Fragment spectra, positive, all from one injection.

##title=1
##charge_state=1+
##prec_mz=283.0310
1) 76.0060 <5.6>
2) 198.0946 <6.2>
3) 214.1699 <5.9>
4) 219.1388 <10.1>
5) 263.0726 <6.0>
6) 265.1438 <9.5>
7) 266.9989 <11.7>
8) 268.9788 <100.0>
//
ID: Reads as inorganic or metal-containing ion. This scan alone may not settle the call. Estimated probability 0.78. Retention 3.2 min.

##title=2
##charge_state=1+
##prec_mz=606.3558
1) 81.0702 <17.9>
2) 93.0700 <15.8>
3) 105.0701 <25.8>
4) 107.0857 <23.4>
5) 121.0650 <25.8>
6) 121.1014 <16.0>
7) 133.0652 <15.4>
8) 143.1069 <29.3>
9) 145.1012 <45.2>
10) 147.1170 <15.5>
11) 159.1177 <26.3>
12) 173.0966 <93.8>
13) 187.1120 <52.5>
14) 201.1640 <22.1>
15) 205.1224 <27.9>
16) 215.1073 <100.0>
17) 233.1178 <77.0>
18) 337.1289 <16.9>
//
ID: Small ions: 159.1177 C12H15+, 147.1170 C11H15+, 145.1012 C11H13+, 143.1069 C8H15O2+, 121.1014 C9H13+, 121.0650 C8H9O+, 107.0857 C8H11+, 105.0701 C8H9+, 93.0700 C7H9+, 81.0702 C6H9+. Tentative formulas, best first: C33H53NO7P+ (score 0.46, explains 97%). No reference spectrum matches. Retention 3.2 min.

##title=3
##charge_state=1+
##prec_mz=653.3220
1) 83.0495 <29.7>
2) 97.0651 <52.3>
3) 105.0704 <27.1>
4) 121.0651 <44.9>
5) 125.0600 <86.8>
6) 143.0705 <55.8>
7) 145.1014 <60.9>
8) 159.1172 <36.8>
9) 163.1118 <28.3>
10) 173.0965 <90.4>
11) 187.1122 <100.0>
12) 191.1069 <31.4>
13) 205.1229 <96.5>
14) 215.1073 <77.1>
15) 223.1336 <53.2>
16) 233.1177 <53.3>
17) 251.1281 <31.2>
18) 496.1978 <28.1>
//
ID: Small ions: 163.1118 C11H15O+, 159.1172 C12H15+, 145.1014 C11H13+, 143.0705 C7H11O3+, 125.0600 C7H9O2+, 121.0651 C8H9O+, 105.0704 C8H9+, 97.0651 C6H9O+, 83.0495 C5H7O+. No confident formula. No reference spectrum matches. Retention 3.2 min.

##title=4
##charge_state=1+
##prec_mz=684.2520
1) 105.0701 <15.7> C8H9+
2) 107.0494 <9.1> C7H7O+
3) 121.0650 <28.0> C8H9O+
4) 125.0600 <7.8> C7H9O2+
5) 133.0651 <28.2> C9H9O+
6) 143.0706 <7.3> C7H11O3+
7) 145.1015 <28.6> C11H13+
8) 159.0814 <8.5> C11H11O+
9) 159.1172 <13.3> C12H15+
10) 169.1014 <7.8> C13H13+
11) 173.0966 <88.2> C12H13O+
12) 187.1122 <48.9> C13H15O+
13) 197.0963 <15.3> C14H13O+
14) 205.1226 <20.8> C13H17O2+
15) 215.1073 <100.0> C14H15O2+
16) 233.1178 <68.4> C14H17O3+
17) 337.1284 <10.7> C17H21O7+
18) 355.1389 <12.8> C17H23O8+
//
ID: Best ion formula, uncertain: C31H42NO16+. Estimated probability 0.66. Retention 3.2 min.

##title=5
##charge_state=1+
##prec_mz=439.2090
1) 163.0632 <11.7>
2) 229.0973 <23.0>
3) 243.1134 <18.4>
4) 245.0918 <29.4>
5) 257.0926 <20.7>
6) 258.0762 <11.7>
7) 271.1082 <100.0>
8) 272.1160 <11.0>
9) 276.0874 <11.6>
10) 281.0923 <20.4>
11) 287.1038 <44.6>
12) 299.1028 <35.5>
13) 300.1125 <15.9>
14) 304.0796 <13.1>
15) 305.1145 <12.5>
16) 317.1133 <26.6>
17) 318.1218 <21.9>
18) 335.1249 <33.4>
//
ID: No confident formula. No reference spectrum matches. Retention 3.2 min.

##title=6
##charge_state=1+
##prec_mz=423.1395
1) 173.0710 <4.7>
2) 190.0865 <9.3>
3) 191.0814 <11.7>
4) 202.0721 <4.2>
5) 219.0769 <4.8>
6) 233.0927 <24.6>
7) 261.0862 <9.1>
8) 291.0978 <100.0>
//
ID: Losses from the precursor: C5H8O4 to 291.0978. Tentative formulas, best first: C19H23N2O9+ (score 0.10, explains 93%). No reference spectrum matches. Retention 3.3 min.

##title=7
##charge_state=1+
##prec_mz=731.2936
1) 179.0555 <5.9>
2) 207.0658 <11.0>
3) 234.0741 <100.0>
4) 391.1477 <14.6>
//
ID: Tentative formulas, best first: C38H43N4O11+ (score 0.08, explains 100%). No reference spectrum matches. Retention 3.3 min.

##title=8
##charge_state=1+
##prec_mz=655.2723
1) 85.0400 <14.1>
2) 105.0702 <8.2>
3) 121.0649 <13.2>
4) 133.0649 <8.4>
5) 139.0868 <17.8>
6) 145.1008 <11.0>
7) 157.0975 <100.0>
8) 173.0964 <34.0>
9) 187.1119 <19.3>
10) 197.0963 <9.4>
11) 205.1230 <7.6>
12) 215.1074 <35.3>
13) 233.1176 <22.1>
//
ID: Small ions: 157.0975 C7H13N2O2+, 145.1008 C11H13+, 139.0868 C7H11N2O+, 121.0649 C8H9O+, 105.0702 C8H9+, 85.0400 C3H5N2O+. Tentative formulas, best first: C30H43N2O14+ (score 0.42, explains 98%). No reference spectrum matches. Retention 3.3 min.

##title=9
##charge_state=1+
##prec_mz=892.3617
1) 105.0700 <23.6> C8H9+
2) 121.0650 <26.9> C8H9O+
3) 131.0490 <15.7> C9H7O+
4) 133.0649 <28.5> C9H9O+
5) 137.0598 <26.4> C8H9O2+
6) 145.1014 <28.3> C11H13+
7) 159.1172 <12.8> C12H15+
8) 161.0600 <17.8> C10H9O2+
9) 169.1018 <10.5> C13H13+
10) 173.0964 <100.0> C12H13O+
11) 187.0756 <22.0> C12H11O2+
12) 187.1120 <43.4> C13H15O+
13) 197.0971 <18.7> C14H13O+
14) 205.1234 <24.5> C13H17O2+
15) 215.1073 <93.8> C14H15O2+
16) 233.1176 <61.5> C14H17O3+
17) 323.1278 <12.5> C20H19O4+
18) 341.1403 <19.2> C20H21O5+
//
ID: Best ion formula, uncertain: C43H58NO19+. This scan alone may not settle the call. Estimated probability 0.79. Retention 3.3 min.

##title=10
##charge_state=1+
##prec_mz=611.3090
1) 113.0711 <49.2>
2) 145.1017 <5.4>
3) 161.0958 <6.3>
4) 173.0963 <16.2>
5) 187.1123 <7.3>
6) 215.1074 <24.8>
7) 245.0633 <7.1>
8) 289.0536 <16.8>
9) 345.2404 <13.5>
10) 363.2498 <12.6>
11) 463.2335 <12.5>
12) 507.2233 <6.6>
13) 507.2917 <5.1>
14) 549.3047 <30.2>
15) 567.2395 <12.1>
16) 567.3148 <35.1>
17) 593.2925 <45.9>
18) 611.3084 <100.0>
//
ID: Small ions: 145.1017 C11H13+, 113.0711 C5H9N2O+. No confident formula. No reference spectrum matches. Retention 3.3 min.

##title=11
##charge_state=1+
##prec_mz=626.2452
1) 79.0545 <4.3> C6H7+
2) 97.0648 <4.9> C6H9O+
3) 105.0700 <16.8> C8H9+
4) 121.0650 <27.1> C8H9O+
5) 133.0650 <25.9> C9H9O+
6) 145.1011 <32.0> C11H13+
7) 159.0806 <6.2> C11H11O+
8) 159.1170 <6.2> C12H15+
9) 173.0964 <89.6> C12H13O+
10) 187.1118 <55.6> C13H15O+
11) 197.0965 <16.8> C14H13O+
12) 205.1229 <14.3> C13H17O2+
13) 215.1072 <100.0> C14H15O2+
14) 233.1177 <57.2> C14H17O3+
15) 337.1282 <5.9> C17H21O7+
16) 355.1397 <4.6> C17H23O8+
//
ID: Best ion formula, uncertain: C29H40NO14+. Estimated probability 0.69. Retention 3.3 min.

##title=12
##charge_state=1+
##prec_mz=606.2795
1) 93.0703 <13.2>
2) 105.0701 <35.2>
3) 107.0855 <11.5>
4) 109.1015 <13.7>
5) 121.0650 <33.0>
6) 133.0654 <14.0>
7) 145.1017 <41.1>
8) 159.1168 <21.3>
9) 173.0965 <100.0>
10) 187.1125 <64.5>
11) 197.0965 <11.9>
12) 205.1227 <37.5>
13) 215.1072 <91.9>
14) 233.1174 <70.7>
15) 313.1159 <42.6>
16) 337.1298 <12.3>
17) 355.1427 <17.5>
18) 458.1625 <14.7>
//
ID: Small ions: 159.1168 C12H15+, 145.1017 C11H13+, 121.0650 C8H9O+, 109.1015 C8H13+, 107.0855 C8H11+, 105.0701 C8H9+, 93.0703 C7H9+. Tentative formulas, best first: C27H44NO14+ (score 0.12, explains 96%). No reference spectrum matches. Retention 3.3 min.

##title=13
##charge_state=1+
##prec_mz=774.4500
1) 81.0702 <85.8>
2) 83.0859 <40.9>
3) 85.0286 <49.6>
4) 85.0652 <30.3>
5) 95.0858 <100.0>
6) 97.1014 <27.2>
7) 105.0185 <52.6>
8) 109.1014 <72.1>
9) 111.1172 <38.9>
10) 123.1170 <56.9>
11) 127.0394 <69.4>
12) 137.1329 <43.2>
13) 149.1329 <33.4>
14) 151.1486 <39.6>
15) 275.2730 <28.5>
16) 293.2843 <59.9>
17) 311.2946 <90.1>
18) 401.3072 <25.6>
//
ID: Small ions: 151.1486 C11H19+, 149.1329 C11H17+, 137.1329 C10H17+, 127.0394 C6H7O3+, 123.1170 C9H15+, 111.1172 C8H15+, 109.1014 C8H13+, 105.0185 C3H5O4+, 97.1014 C7H13+, 95.0858 C7H11+, 85.0652 C5H9O+, 85.0286 C4H5O2+, 83.0859 C6H11+, 81.0702 C6H9+. No confident formula. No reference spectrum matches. Retention 3.4 min.

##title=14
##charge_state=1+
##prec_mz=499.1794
1) 105.0700 <36.9> C8H9+
2) 121.0650 <25.8> C8H9O+
3) 125.0601 <7.7> C7H9O2+
4) 133.0654 <33.5> C9H9O+
5) 143.0857 <6.5> C11H11+
6) 145.1015 <66.7> C11H13+
7) 158.0735 <6.4>
8) 159.0806 <16.3> C11H11O+
9) 159.1168 <28.1> C12H15+
10) 169.1015 <9.7> C13H13+
11) 173.0964 <92.0> C12H13O+
12) 187.1117 <61.4> C13H15O+
13) 197.0963 <9.1> C14H13O+
14) 205.1225 <29.8> C13H17O2+
15) 215.1070 <100.0> C14H15O2+
16) 233.1176 <42.8> C14H17O3+
17) 315.0986 <19.6>
18) 435.1380 <7.1>
//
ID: Best ion formula, uncertain: C23H31O12+. Estimated probability 0.81. Retention 3.4 min.

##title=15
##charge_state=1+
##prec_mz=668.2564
1) 97.0648 <5.6> C6H9O+
2) 105.0701 <16.3> C8H9+
3) 121.0650 <26.9> C8H9O+
4) 125.0603 <9.0> C7H9O2+
5) 133.0649 <25.2> C9H9O+
6) 143.0706 <8.2> C7H11O3+
7) 145.1014 <28.3> C11H13+
8) 159.0811 <8.2> C11H11O+
9) 159.1173 <12.5> C12H15+
10) 169.1012 <5.1> C13H13+
11) 173.0965 <86.4> C12H13O+
12) 187.1121 <46.7> C13H15O+
13) 197.0966 <14.3> C14H13O+
14) 205.1227 <18.0> C13H17O2+
15) 215.1073 <100.0> C14H15O2+
16) 233.1176 <69.0> C14H17O3+
17) 337.1291 <12.9> C17H21O7+
18) 355.1392 <9.8> C17H23O8+
//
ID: Ion C31H42NO15+, likely [M+NH4]+ of C31H38O15; structure open. Estimated probability 0.72. Retention 3.4 min.

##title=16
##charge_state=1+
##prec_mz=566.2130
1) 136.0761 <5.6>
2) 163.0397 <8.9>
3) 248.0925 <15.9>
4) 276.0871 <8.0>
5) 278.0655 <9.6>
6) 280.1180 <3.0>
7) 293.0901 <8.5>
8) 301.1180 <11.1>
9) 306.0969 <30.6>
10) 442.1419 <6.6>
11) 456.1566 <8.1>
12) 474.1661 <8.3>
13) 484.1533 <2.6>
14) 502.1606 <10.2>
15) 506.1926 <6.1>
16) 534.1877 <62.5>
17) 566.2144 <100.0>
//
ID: Losses from the precursor: CH4O to 534.1877. Small ions: 136.0761 C8H10NO+. No confident formula. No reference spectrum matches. Retention 3.4 min.

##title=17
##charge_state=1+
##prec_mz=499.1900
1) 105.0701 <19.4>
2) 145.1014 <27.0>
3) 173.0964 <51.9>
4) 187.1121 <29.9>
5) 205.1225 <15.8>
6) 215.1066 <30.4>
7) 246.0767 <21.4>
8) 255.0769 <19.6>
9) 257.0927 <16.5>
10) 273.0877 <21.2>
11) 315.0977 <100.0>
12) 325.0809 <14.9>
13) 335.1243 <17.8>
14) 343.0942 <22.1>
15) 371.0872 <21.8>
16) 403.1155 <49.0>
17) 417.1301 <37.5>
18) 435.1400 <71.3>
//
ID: Likely calcium adduct ion: CaC14H36N4O11Na+. Estimated probability 0.52. Retention 3.4 min.

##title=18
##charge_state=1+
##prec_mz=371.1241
1) 94.0654 <12.8> C6H8N+
2) 122.0602 <22.1> C7H8NO+
3) 136.0759 <46.3> C8H10NO+
4) 150.0552 <4.3> C8H8NO2+
5) 204.0661 <7.1> C11H10NO3+
6) 208.0609 <4.1> C10H10NO4+
7) 271.1080 <4.7> C15H15N2O3+
8) 293.0924 <6.4> C17H13N2O3+ (loss of C2H6O3)
9) 311.1030 <14.8> C17H15N2O4+ (loss of C2H4O2)
10) 339.0984 <45.3> C18H15N2O5+ (loss of CH4O)
11) 357.1091 <100.0> C18H17N2O6+ (loss of CH2)
//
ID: Best ion formula, uncertain: C19H19N2O6+. Estimated probability 0.81. Retention 3.4 min.

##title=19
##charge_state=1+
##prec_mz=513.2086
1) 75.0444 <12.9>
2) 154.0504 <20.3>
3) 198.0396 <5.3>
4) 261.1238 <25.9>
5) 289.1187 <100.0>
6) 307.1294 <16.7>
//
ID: Small ions: 154.0504 C7H8NO3+, 75.0444 C3H7O2+. Tentative formulas, best first: C23H33N2O11+ (score 0.43, explains 92%). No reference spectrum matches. Retention 3.4 min.

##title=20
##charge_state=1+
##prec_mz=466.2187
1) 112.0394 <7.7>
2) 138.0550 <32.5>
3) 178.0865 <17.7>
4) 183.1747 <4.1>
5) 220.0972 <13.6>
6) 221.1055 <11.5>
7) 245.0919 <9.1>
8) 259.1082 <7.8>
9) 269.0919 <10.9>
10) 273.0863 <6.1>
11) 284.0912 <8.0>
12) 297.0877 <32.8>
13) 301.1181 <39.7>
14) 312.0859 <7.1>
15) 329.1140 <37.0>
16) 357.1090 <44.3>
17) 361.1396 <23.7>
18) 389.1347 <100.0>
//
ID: Small ions: 138.0550 C7H8NO2+, 112.0394 C5H6NO2+. No confident formula. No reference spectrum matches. Retention 3.5 min.

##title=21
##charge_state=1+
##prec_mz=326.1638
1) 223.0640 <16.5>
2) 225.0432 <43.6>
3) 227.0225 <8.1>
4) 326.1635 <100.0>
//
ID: Reads as siloxane background ion. Estimated probability 0.95. Retention 3.5 min.

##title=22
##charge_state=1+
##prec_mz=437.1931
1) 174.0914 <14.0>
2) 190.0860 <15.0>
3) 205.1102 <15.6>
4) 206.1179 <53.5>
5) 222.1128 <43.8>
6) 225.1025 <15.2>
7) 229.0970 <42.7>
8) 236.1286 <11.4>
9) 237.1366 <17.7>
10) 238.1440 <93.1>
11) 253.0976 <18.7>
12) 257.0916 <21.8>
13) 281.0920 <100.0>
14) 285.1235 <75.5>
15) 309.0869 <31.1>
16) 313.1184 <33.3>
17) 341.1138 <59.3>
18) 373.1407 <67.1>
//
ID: Likely calcium adduct ion: CaC15H33N4O8+. Estimated probability 0.55. Retention 3.5 min.

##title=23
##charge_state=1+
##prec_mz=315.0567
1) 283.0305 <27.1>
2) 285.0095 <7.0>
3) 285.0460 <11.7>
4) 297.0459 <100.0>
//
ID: Losses from the precursor: H2O to 297.0459, CH2O to 285.0460, CH4O to 283.0305. Tentative formulas, best first: C9H15O12+ (score 0.81, explains 94%). Top candidate: [M+H]+ of C9H14O12. Under C9H15O12+: peaks explained: 297.0459 C9H13O11+, 285.0460 C8H13O11+, 285.0095 C7H9O12+, 283.0305 C8H11O11+. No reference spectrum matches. Retention 3.5 min.

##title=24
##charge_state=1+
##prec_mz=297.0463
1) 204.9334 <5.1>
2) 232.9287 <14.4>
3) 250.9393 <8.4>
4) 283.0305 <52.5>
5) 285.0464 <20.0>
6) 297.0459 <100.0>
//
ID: Tentative formulas, best first: C13H14ClN2O2S+ (score 0.47, explains 51%); C9H13O11+ (score 0.41, explains 51%). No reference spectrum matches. Retention 3.5 min.

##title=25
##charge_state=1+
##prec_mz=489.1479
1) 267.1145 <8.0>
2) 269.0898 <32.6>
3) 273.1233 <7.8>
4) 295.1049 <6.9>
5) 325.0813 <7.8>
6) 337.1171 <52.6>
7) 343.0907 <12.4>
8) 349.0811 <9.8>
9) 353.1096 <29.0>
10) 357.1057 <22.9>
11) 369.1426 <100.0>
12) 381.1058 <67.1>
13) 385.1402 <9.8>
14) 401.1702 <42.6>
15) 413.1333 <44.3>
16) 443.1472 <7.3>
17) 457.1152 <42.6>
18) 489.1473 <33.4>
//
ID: Losses from the precursor: C5H8O4 to 357.1057, C6H10O4 to 343.0907. No confident formula. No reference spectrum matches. Retention 3.5 min.

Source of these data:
Source: Cucumis melo (melon)
Acquired on: Q Exactive
Study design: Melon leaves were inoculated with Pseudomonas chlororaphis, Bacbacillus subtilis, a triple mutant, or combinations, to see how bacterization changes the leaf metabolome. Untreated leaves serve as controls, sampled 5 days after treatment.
Run details: treatment: co-inoculation Pseudomonas chlororaphis 1606 + Bacillus subtilis 3610; time: 5 days; material: leaves
Dataset: bacterized leaves
MassIVE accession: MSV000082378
